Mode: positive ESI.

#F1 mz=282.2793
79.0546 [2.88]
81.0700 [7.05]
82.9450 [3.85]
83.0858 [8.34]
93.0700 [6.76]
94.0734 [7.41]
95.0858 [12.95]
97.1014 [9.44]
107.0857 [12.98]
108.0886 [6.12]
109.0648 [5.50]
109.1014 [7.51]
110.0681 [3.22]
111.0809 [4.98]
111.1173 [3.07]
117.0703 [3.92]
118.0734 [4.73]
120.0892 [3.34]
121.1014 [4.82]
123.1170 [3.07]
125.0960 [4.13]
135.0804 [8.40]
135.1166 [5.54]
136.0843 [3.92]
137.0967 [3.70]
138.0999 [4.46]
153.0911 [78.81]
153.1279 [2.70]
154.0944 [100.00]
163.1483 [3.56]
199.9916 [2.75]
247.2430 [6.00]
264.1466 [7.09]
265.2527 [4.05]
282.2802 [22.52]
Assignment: Composition C18H36NO+; not identified further. This scan alone may not settle the call. Much of the strong signal is not assigned to this ion. Retention time: 10.5 min.

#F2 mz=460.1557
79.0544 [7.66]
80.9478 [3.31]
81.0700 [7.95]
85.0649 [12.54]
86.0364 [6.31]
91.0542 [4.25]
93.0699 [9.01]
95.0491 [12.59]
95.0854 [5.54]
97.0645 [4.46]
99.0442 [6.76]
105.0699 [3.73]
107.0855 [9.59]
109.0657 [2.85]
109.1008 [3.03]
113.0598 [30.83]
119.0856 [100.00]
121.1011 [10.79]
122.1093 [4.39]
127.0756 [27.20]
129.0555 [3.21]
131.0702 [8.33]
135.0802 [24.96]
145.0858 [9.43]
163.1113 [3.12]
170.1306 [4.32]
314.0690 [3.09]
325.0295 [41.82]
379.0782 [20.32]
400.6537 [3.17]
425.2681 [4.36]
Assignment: Ranked ion formulas (unconfirmed): C18H26N3O11+, score 0.19; C30H22NO4+, score 0.09. Small ions: 135.0802 C9H11O+, 127.0756 C7H11O2+, 119.0856 C9H11+, 113.0598 C6H9O2+, 95.0491 C6H7O+. Retention time: 10.6 min.

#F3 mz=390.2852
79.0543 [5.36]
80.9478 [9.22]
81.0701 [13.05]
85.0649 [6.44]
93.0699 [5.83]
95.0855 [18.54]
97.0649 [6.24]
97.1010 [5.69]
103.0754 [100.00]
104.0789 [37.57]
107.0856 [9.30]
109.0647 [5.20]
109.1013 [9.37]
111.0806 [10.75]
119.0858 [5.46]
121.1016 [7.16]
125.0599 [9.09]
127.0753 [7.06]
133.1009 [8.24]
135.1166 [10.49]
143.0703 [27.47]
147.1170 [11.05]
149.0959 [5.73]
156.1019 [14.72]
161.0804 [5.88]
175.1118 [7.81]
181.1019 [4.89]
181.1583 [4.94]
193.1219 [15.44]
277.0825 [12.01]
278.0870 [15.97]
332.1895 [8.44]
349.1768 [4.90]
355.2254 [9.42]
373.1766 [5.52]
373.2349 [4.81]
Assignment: Ion formula probably C20H40NO6+. Confidence 0.52. Retention time: 10.5 min.

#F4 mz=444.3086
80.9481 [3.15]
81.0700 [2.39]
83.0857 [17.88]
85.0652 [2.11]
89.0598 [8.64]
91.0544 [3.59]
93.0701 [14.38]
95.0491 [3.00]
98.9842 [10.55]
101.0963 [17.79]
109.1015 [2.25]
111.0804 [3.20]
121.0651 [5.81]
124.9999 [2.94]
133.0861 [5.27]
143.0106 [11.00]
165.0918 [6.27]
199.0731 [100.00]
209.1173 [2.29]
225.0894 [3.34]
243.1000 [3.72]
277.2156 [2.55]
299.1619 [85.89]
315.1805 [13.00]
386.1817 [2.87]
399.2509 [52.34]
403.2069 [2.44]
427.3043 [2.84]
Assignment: Likely formula C20H43O7P ([M+NH4]+, ion C20H47NO7P+). Confidence 0.82. Retention time: 10.5 min.
Chance of each structure for C20H43O7P [M+NH4]+: CCCCCCOCCOP(=O)(OCCOCCCC)OCCOCCCC (in silico) 10%; none of these 90%

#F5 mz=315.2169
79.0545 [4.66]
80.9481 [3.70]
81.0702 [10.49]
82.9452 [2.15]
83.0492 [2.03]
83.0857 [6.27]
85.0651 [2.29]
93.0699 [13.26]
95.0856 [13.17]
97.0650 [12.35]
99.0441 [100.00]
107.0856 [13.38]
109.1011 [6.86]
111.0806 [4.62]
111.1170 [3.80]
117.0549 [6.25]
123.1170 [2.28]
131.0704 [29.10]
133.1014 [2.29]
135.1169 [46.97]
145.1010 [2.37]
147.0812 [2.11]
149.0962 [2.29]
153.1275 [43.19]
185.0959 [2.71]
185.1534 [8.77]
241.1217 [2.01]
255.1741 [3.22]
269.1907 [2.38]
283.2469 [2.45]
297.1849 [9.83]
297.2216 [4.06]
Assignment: Ion formula probably C17H31O5+. Confidence 0.77. Retention time: 10.5 min.

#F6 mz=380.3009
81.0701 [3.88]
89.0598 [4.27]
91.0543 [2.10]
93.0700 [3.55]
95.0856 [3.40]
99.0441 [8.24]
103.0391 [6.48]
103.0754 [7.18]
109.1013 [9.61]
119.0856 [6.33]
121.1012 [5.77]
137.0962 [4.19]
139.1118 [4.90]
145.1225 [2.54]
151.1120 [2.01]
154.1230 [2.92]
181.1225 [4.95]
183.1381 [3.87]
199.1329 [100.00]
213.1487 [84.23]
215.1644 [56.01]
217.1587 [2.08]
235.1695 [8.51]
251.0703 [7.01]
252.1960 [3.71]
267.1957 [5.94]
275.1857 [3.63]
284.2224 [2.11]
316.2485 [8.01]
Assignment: Likely formula C19H38O6 ([M+NH4]+, ion C19H42NO6+). Much of the strong signal is not assigned to this ion. Retention time: 10.5 min.

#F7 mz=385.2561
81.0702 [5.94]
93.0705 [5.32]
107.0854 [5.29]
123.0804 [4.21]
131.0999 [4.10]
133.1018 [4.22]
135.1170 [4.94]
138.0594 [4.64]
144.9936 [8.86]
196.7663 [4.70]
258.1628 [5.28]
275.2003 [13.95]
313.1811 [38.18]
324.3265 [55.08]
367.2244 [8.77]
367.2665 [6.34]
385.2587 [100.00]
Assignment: Ion formula probably C19H38NaO6+. Another ion of the same compound would help confirm this. Retention time: 10.5 min.

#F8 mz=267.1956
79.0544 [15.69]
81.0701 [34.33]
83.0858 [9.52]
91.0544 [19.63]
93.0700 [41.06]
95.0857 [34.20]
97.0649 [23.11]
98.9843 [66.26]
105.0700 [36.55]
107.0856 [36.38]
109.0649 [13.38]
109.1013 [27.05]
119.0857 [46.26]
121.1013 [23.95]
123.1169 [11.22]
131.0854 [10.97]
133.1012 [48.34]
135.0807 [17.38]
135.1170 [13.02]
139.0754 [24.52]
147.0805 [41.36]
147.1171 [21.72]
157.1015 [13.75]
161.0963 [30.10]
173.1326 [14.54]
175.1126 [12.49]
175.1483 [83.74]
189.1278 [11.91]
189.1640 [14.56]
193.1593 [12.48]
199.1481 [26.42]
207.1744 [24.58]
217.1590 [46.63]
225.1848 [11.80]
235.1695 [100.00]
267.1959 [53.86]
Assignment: Likely formula C16H26O3 ([M+H]+, ion C16H27O3+). Confidence 0.78. Retention time: 10.6 min.

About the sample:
Source given for the study: environmental samples
Instrument: Q Exactive
Material: reef water dissolved organic matter
Setting: coral reef
Study: Moorea2021 Diel PearlJam Recharge
